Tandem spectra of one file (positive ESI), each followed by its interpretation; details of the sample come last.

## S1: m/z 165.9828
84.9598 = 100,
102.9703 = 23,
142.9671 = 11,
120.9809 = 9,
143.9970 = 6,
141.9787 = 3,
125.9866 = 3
Likely inorganic or metal-containing ion. (p = 0.80). Observed at 49 s.

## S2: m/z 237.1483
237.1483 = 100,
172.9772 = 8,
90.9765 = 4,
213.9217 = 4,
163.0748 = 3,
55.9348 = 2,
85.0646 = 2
Tentative composition C14H21O3+. Observed at 119 s.

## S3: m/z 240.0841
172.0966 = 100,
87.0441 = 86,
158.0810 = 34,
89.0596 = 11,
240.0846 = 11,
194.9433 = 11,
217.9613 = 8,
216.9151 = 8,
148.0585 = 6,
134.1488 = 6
C9H15NNaO5+; most likely C9H15NO5 as [M+Na]+. No structure assigned. This ion alone may not settle the call. (p = 0.83). Observed at 113 s.
Peaks:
87.0441: C4H7O2+
89.0596: C4H9O2+
158.0810: C7H12NO3+ loss of C2H3NaO2
172.0966: C8H14NO3+ loss of CHNaO2
240.0846: C9H15NNaO5+ precursor

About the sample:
Instrument: Q Exactive
Sample metadata: run type: blank
Title: SEED - Fpr1
Accession: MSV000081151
